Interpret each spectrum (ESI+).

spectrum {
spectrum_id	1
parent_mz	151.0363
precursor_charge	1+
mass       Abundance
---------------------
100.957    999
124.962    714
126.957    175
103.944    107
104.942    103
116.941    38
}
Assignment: Reads as inorganic or metal-containing ion. This scan alone may not settle the call. Estimated probability 0.78. tR 11.0 min.

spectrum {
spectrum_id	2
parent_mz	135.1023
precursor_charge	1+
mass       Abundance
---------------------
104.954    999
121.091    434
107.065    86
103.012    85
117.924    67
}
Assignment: The ion is C6H15O3+. This scan alone may not settle the call. Much of the strong signal is not assigned to this ion. tR 11.1 min.

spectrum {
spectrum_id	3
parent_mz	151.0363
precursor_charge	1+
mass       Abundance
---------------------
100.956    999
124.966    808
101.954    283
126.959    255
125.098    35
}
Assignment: Reads as inorganic or metal-containing ion. Estimated probability 0.80. tR 11.2 min.

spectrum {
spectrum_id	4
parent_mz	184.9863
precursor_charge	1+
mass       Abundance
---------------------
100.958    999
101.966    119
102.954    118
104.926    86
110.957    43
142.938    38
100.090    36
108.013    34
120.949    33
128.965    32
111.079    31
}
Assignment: Reads as inorganic or metal-containing ion. This scan alone may not settle the call. Estimated probability 0.78. tR 11.3 min.

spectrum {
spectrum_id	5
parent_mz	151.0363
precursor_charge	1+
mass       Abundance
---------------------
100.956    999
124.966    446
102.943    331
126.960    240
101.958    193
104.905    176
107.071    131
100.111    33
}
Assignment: Reads as inorganic or metal-containing ion. Estimated probability 0.80. tR 11.4 min.

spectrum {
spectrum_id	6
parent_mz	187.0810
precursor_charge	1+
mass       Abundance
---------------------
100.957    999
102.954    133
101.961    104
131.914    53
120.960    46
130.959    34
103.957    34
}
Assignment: Reads as inorganic or metal-containing ion. Estimated probability 0.80. tR 11.5 min.

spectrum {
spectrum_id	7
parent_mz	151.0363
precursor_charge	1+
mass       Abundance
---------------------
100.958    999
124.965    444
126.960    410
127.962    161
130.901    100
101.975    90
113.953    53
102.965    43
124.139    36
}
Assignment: Reads as inorganic or metal-containing ion. Estimated probability 0.80. tR 11.6 min.

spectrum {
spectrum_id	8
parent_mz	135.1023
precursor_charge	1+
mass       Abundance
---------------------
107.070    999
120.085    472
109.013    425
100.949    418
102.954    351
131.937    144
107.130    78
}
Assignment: Ion C6H15O3+, likely [M+H]+ of C6H14O3; structure open. Much of the strong signal is not assigned to this ion. tR 11.7 min.

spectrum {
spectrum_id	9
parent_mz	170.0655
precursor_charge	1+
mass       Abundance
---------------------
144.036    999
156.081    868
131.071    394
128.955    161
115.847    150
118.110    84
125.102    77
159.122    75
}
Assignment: No confident formula. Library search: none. tR 11.7 min.

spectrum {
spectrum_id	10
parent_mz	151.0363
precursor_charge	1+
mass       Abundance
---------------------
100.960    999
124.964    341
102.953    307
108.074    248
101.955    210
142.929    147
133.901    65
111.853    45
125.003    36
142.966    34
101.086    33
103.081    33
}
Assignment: Reads as inorganic or metal-containing ion. Estimated probability 0.80. tR 11.8 min.

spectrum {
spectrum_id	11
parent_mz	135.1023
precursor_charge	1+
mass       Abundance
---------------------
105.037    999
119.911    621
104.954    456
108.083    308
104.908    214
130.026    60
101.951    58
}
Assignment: Ion formula probably C6H15O3+. Much of the strong signal is not assigned to this ion. tR 11.9 min.

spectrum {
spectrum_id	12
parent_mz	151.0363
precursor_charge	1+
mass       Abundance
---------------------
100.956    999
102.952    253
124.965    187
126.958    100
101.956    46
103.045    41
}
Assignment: Reads as inorganic or metal-containing ion. Estimated probability 0.80. tR 12.3 min.

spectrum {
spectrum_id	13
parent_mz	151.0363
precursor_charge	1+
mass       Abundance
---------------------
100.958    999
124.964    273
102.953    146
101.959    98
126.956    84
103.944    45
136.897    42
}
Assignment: Reads as inorganic or metal-containing ion. Estimated probability 0.80. tR 12.5 min.

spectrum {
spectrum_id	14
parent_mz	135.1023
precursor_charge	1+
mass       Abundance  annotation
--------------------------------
121.086    999        C5H13O3+ (loss of CH2)
102.941    828
122.919    130
123.081    75
127.840    73
}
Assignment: Ion C6H15O3+, likely [M+H]+ of C6H14O3; structure open. Estimated probability 0.74. tR 12.6 min.
Structure candidates for C6H14O3 [M+H]+, most likely first: 0.25 Diglyme, COCCOCCOC; 0.04 2-(2-Ethoxyethoxy)ethanol, CCOCCOCCO; 0.04 1,2,6-Hexanetriol, OCCCCC(O)CO; 0.67 none of these

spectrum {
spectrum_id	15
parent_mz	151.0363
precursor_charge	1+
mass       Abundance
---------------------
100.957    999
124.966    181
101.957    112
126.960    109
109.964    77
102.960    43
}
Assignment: Reads as inorganic or metal-containing ion. Estimated probability 0.80. tR 12.6 min.

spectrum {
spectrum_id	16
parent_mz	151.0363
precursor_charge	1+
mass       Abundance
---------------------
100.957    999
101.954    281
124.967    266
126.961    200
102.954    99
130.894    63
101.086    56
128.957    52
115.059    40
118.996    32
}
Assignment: Reads as inorganic or metal-containing ion. Estimated probability 0.80. tR 12.7 min.

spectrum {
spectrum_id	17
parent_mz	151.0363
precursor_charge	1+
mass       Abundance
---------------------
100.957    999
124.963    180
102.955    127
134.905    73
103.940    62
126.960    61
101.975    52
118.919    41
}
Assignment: Reads as inorganic or metal-containing ion. Estimated probability 0.80. tR 12.9 min.

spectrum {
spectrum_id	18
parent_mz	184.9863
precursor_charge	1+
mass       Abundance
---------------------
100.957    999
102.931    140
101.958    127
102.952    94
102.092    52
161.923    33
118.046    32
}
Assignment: Reads as inorganic or metal-containing ion. Estimated probability 0.80. tR 13.1 min.

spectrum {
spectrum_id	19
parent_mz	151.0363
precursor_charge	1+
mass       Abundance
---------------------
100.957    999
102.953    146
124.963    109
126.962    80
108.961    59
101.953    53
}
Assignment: Reads as inorganic or metal-containing ion. Estimated probability 0.80. tR 13.1 min.

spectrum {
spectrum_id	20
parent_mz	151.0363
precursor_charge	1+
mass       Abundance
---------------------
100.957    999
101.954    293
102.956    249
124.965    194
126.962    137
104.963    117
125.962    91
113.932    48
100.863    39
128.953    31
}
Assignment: Reads as inorganic or metal-containing ion. Estimated probability 0.80. tR 13.3 min.

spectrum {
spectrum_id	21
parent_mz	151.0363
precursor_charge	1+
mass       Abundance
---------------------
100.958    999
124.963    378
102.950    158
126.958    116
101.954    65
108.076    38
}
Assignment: Reads as inorganic or metal-containing ion. Estimated probability 0.80. tR 13.5 min.

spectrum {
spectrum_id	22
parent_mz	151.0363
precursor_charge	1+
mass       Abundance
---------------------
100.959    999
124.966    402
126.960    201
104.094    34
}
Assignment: Reads as inorganic or metal-containing ion. Estimated probability 0.80. tR 13.7 min.

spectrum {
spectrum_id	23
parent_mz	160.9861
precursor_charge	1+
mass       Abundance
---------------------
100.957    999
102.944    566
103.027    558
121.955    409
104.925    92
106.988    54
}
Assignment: Reads as inorganic or metal-containing ion. Estimated probability 0.65. tR 13.7 min.

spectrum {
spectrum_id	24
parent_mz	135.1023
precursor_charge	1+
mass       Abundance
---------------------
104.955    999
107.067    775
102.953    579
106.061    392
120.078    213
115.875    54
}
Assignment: Ion formula probably C6H15O3+. Much of the strong signal is not assigned to this ion. tR 13.8 min.

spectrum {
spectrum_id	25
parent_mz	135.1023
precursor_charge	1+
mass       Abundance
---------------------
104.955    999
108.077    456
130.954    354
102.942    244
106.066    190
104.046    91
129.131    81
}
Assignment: Ion formula probably C6H15O3+. Much of the strong signal is not assigned to this ion. tR 14.1 min.

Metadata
Acquired on: 6530 QTOF/MS
This injection: run type: blank
Data set: sildenafil citrate in vitro metabolism data at human, rat, mouse, monkey, dog microsome
